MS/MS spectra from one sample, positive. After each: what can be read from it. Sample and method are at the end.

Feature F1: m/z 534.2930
387.843;8|373.739;8|314.208;36 = C15H28N3O4+|197.128;57|193.098;9 = C10H13N2O2+|169.134;89 = C9H17N2O+|136.076;14 = C8H10NO+|80.064;6|76.026;6|70.065;100 = C4H8N+
What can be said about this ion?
Likely formula C26H39N5O7 ([M+H]+, ion C26H40N5O7+). Elutes at 2.8 min.
Ranked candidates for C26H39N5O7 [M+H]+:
  CC(C)C(NC(=O)C(NC(=O)C1CCCN1C(=O)C(Cc1ccc(O)cc1)NC(=O)CN)C(C)C)C(=O)O (in silico) 19%
  other 81%

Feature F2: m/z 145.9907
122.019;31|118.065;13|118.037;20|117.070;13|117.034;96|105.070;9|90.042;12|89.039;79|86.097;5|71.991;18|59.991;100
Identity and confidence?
Tentative composition C4H4NO3S+. Much of the strong signal is not assigned to this ion. Elutes at 2.9 min.

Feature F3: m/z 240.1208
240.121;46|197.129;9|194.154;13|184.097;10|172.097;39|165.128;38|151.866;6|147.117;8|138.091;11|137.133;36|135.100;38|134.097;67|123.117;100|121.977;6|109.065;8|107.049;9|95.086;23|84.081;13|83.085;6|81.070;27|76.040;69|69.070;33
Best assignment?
By mass alone: 172.097 C8H14NO3+, 95.086 C7H11+, 84.081 C5H10N+, 83.085 C6H11+, 81.070 C6H9+, 76.040 C2H6NO2+, 69.070 C5H9+. No confident formula. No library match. Elutes at 3.0 min.

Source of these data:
Sample origin: Mus musculus
Acquired on: Q Exactive
Run details: material: feces; social defeat: SD; time: day 62; treatment: vehicle (borate-buffered saline); latitude and longitude as deposited: 40.10 N, 107.25 W; setting: normal light:dark cycle; method: C18 reverse phase, positive mode, Q Exactive; strain: C57BL/6N
Study: ONR Primary - Stool
